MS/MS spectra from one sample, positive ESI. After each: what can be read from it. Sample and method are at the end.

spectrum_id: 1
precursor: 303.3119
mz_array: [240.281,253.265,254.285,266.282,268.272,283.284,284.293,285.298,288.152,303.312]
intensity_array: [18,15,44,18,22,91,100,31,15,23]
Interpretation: Unknown. Observed at 5.6 min.

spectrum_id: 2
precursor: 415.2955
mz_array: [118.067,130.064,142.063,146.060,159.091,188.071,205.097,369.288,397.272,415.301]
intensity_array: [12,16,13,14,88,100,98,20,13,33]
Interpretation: Fragments: 205.097 C11H13N2O2+, 188.071 C11H10NO2+, 159.091 C10H11N2+, 146.060 C9H8NO+. [M+H]+ of C25H38N2O3; probably Trp-C14:0, CCCCCCCCCCCCCC(=O)NC(Cc1c[nH]c2ccccc12)C(=O)O or a near isomer. Class: Carboxylic acids and derivatives. Observed at 6.7 min.
Ranked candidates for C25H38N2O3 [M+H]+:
- 0.34 Trp-C14:0, CCCCCCCCCCCCCC(=O)NC(Cc1c[nH]c2ccccc12)C(=O)O
- 0.06 ethyl (2S)-2-(dodecanoylamino)-3-(1H-indol-3-yl)propanoate, CCCCCCCCCCCC(=O)NC(Cc1c[nH]c2ccccc12)C(=O)OCC
- 0.04 CCCCCCCCCC(=O)NC(Cc1c[nH]c2ccccc12)C(=O)OC(C)(C)C
- 0.56 none of these

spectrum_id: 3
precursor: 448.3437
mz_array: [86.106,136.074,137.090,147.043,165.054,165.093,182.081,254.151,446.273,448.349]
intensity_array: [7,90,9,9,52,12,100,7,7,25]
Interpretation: Ion formula probably C27H46NO4+. A better scan would help confirm this. Observed at 7.3 min.

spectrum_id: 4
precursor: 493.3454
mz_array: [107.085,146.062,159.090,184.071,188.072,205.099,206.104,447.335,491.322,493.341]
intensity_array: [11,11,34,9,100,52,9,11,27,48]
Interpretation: No confident match or formula. Observed at 7.3 min.

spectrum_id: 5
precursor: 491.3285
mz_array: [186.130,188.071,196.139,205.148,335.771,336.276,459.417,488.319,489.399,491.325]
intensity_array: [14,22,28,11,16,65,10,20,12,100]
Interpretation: Ion formula probably C31H43N2O3+. A better scan would help confirm this. Observed at 7.4 min.

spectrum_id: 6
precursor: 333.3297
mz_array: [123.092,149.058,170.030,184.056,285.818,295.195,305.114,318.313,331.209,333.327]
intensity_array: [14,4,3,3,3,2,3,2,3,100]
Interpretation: Small ions: 123.092 C7H11N2+. Observed at 9.1 min.

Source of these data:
Sample origin: Homo sapiens
MS platform: impact
Preparation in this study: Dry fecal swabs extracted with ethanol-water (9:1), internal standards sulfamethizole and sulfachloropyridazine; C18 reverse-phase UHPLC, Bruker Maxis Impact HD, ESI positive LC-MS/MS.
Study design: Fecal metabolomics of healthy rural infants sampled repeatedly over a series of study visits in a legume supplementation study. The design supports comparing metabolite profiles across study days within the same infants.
Run details: time: day 6; extract: ethanol-water (9:1); material: feces; clinical group: healthy; method: C18 reverse phase, ESI positive, Maxis Impact HD
Title: Malawi Legume Study
